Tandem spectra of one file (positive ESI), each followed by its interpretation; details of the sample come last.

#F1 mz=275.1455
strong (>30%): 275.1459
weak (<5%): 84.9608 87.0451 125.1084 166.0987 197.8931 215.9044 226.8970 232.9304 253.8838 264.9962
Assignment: The ion is C11H24NaO6+. This ion alone may not settle the call. Retention time: 102 s.

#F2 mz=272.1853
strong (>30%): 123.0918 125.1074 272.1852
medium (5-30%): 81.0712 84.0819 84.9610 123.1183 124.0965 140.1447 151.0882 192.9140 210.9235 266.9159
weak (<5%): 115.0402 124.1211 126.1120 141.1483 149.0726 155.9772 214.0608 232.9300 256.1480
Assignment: Likely formula C14H25NO4 ([M+H]+, ion C14H26NO4+). Retention time: 102 s.

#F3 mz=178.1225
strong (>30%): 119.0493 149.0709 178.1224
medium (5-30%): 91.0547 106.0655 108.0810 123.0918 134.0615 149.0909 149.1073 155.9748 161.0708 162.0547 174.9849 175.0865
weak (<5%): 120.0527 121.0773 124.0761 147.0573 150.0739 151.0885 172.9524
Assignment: Ion formula probably C11H16NO+. Retention time: 103 s.

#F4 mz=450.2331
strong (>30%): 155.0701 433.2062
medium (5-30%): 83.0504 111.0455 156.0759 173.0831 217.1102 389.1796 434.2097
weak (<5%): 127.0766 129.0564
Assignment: [M+NH4]+ of C20H32O10, probably 1,4,7,14,17,20-hexaoxacyclohexacosane-8,13,21,26-tetrone, O=C1CCCCC(=O)OCCOCCOC(=O)CCCCC(=O)OCCOCCO1. Likely class: Carboxylic acids and derivatives. (p = 0.74). Retention time: 105 s.
Candidates for C20H32O10 [M+NH4]+, with the chance of each: 1,4,7,14,17,20-hexaoxacyclohexacosane-8,13,21,26-tetrone, O=C1CCCCC(=O)OCCOCCOC(=O)CCCCC(=O)OCCOCCO1 (0.74); other (0.26)
Peak formulas, by exact mass: 433.2062 = C20H33O10+ (NH3 lost); 389.1796 = C18H29O9+ (C2H7NO lost); 129.0564 = C6H9O3+; 111.0455 = C6H7O2+; 83.0504 = C5H7O+

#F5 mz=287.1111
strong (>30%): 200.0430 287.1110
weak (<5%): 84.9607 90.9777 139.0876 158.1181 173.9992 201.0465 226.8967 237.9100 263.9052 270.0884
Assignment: Likely formula C12H16N4O3 ([M+Na]+, ion C12H16N4NaO3+). This ion alone may not settle the call. (p = 0.81). Retention time: 105 s.
Peak formulas, by exact mass: 287.1110 = precursor; 200.0430 = C8H7N3NaO2+ (C4H9NO lost); 90.9777 = C3NaO2+

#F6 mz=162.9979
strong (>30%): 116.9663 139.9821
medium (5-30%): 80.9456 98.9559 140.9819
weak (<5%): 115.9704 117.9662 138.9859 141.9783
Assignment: Reads as inorganic or metal-containing ion. (p = 0.80). Retention time: 106 s.

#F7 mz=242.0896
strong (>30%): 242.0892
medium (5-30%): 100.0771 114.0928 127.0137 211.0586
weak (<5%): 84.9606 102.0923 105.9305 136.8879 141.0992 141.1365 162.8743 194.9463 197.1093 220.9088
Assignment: The ion is C11H13N3NaO2+. This ion alone may not settle the call. Retention time: 106 s.

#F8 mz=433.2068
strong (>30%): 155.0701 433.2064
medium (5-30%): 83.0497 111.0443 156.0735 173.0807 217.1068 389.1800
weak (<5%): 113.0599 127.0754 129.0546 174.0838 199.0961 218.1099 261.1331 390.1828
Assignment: [M+H]+ of C20H32O10; best candidate, uncertain: 1,4,7,14,17,20-hexaoxacyclohexacosane-8,13,21,26-tetrone, O=C1CCCCC(=O)OCCOCCOC(=O)CCCCC(=O)OCCOCCO1. Likely class: Carboxylic acids and derivatives. (p = 0.67). Retention time: 107 s.
Candidates for C20H32O10 [M+H]+, with the chance of each: 1,4,7,14,17,20-hexaoxacyclohexacosane-8,13,21,26-tetrone, O=C1CCCCC(=O)OCCOCCOC(=O)CCCCC(=O)OCCOCCO1 (0.67); other (0.33)
Peak formulas, by exact mass: 433.2064 = precursor; 389.1800 = C18H29O9+ (C2H4O lost); 217.1068 = C10H17O5+; 129.0546 = C6H9O3+; 127.0754 = C7H11O2+; 111.0443 = C6H7O2+; 83.0497 = C5H7O+

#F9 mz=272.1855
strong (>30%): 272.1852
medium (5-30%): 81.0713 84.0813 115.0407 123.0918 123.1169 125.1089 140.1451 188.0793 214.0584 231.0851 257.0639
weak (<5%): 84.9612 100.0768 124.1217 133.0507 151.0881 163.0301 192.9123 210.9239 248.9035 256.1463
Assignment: Likely formula C14H25NO4 ([M+H]+, ion C14H26NO4+). Retention time: 108 s.

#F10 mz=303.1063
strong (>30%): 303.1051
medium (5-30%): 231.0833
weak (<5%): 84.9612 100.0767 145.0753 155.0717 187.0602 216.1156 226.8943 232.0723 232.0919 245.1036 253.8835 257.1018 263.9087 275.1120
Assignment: Ion formula probably C11H20NaO8+. This ion alone may not settle the call. (p = 0.83). Retention time: 108 s.
Peak formulas, by exact mass: 303.1051 = precursor; 275.1120 = C10H20NaO7+ (CO lost); 257.1018 = C10H18NaO6+ (CH2O2 lost); 245.1036 = C11H17O6+ (H3NaO2 lost); 231.0833 = C8H16NaO6+ (C3H4O2 lost)

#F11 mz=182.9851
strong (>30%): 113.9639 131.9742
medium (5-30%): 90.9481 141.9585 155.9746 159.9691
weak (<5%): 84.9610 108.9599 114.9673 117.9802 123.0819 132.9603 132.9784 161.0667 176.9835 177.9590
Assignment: Reads as inorganic or metal-containing ion. (p = 0.80). Retention time: 109 s.

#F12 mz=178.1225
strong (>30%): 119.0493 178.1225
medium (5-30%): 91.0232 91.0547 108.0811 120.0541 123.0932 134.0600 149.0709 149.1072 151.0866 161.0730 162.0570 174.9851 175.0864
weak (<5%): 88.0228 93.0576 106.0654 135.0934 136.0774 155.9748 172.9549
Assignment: Likely formula C11H15NO ([M+H]+, ion C11H16NO+). (p = 0.88). Retention time: 109 s.
Peak formulas, by exact mass: 178.1225 = precursor; 136.0774 = C8H10NO+ (C3H6 lost); 134.0600 = C8H8NO+ (C3H8 lost); 119.0493 = C8H7O+ (C3H9N lost); 108.0811 = C7H10N+ (C4H6O lost); 106.0654 = C7H8N+ (C4H8O lost); 91.0547 = C7H7+ (C4H9NO lost)

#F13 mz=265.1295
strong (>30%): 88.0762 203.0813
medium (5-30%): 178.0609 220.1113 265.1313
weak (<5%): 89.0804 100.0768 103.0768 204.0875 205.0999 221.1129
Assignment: Likely formula C12H16N4O3 ([M+H]+, ion C12H17N4O3+). (p = 0.87). Retention time: 110 s.
Candidates for C12H16N4O3 [M+H]+, with the chance of each: NC(=O)Nc1cccc(NC(=O)N2CCOCC2)c1 (in silico) (0.10); NC(=O)Nc1ccc(NC(=O)N2CCOCC2)cc1 (in silico) (0.03); other (0.87)
Peak formulas, by exact mass: 265.1313 = precursor; 203.0813 = C11H11N2O2+ (CH6N2O lost); 178.0609 = C8H8N3O2+ (C4H9NO lost); 103.0768 = C5H11O2+; 88.0762 = C4H10NO+

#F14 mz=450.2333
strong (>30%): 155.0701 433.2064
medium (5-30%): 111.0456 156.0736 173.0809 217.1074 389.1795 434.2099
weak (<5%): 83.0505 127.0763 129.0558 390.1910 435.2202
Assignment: [M+NH4]+ of C20H32O10, probably 1,4,7,14,17,20-hexaoxacyclohexacosane-8,13,21,26-tetrone, O=C1CCCCC(=O)OCCOCCOC(=O)CCCCC(=O)OCCOCCO1. Likely class: Carboxylic acids and derivatives. (p = 0.74). Retention time: 111 s.
Candidates for C20H32O10 [M+NH4]+, with the chance of each: 1,4,7,14,17,20-hexaoxacyclohexacosane-8,13,21,26-tetrone, O=C1CCCCC(=O)OCCOCCOC(=O)CCCCC(=O)OCCOCCO1 (0.74); other (0.26)
Peak formulas, by exact mass: 433.2064 = C20H33O10+ (NH3 lost); 389.1795 = C18H29O9+ (C2H7NO lost); 217.1074 = C10H17O5+; 111.0456 = C6H7O2+; 83.0505 = C5H7O+

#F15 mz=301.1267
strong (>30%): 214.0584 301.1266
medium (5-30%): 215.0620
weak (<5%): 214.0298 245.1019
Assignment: Likely formula C13H18N4O3 ([M+Na]+, ion C13H18N4NaO3+). This ion alone may not settle the call. (p = 0.76). Retention time: 112 s.
Peak formulas, by exact mass: 301.1266 = precursor; 214.0584 = C9H9N3NaO2+ (C4H9NO lost)

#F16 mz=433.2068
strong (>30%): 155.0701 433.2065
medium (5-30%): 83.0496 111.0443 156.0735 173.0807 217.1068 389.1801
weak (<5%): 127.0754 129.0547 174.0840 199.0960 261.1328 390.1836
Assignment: [M+H]+ of C20H32O10; best candidate, uncertain: 1,4,7,14,17,20-hexaoxacyclohexacosane-8,13,21,26-tetrone, O=C1CCCCC(=O)OCCOCCOC(=O)CCCCC(=O)OCCOCCO1. Likely class: Carboxylic acids and derivatives. (p = 0.67). Retention time: 113 s.
Candidates for C20H32O10 [M+H]+, with the chance of each: 1,4,7,14,17,20-hexaoxacyclohexacosane-8,13,21,26-tetrone, O=C1CCCCC(=O)OCCOCCOC(=O)CCCCC(=O)OCCOCCO1 (0.67); other (0.33)
Peak formulas, by exact mass: 433.2065 = precursor; 389.1801 = C18H29O9+ (C2H4O lost); 217.1068 = C10H17O5+; 129.0547 = C6H9O3+; 127.0754 = C7H11O2+; 111.0443 = C6H7O2+; 83.0496 = C5H7O+

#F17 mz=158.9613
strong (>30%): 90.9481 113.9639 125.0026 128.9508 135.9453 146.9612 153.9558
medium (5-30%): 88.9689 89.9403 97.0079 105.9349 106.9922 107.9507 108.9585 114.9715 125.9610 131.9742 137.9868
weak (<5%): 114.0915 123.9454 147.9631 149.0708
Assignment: Reads as inorganic or metal-containing ion. (p = 0.80). Retention time: 113 s.

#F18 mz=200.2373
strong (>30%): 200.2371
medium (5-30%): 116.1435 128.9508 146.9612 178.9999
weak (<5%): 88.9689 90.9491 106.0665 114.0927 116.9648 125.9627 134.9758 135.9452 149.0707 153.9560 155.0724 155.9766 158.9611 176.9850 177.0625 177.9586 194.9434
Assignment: Ion formula probably C13H30N+. Retention time: 114 s.

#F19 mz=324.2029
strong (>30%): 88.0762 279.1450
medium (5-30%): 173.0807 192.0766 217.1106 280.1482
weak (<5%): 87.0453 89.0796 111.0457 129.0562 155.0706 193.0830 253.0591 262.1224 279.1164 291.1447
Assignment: Ion formula probably C14H30NO7+. This ion alone may not settle the call. (p = 0.69). Retention time: 114 s.
Peak formulas, by exact mass: 279.1450 = C12H23O7+ (C2H7N lost); 88.0762 = C4H10NO+

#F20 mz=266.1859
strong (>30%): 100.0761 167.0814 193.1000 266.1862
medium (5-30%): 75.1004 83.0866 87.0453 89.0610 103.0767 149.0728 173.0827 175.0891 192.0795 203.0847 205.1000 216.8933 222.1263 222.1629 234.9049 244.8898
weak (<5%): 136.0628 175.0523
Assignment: The ion is C14H24N3O2+. This scan alone may not settle the call. Retention time: 117 s.

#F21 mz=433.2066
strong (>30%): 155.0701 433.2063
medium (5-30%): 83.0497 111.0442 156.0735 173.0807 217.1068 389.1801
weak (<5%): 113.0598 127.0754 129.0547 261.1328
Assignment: [M+H]+ of C20H32O10; best candidate, uncertain: 1,4,7,14,17,20-hexaoxacyclohexacosane-8,13,21,26-tetrone, O=C1CCCCC(=O)OCCOCCOC(=O)CCCCC(=O)OCCOCCO1. Likely class: Carboxylic acids and derivatives. (p = 0.67). Retention time: 119 s.
Candidates for C20H32O10 [M+H]+, with the chance of each: 1,4,7,14,17,20-hexaoxacyclohexacosane-8,13,21,26-tetrone, O=C1CCCCC(=O)OCCOCCOC(=O)CCCCC(=O)OCCOCCO1 (0.67); other (0.33)
Peak formulas, by exact mass: 433.2063 = precursor; 389.1801 = C18H29O9+ (C2H4O lost); 217.1068 = C10H17O5+; 129.0547 = C6H9O3+; 127.0754 = C7H11O2+; 111.0442 = C6H7O2+; 83.0497 = C5H7O+

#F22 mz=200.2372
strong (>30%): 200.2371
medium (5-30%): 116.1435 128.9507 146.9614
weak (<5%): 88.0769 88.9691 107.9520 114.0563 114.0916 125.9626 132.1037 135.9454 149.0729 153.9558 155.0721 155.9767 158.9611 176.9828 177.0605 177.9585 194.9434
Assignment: Ion formula probably C13H30N+. Retention time: 119 s.

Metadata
Source: Homo sapiens
Mass spectrometer: Q Exactive
Study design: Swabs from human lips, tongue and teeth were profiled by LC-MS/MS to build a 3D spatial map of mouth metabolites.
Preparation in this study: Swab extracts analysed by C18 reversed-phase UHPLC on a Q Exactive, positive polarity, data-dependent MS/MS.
Material: mouth swab
Method: C18 RP-UHPLC, Q Exactive, positive mode
Data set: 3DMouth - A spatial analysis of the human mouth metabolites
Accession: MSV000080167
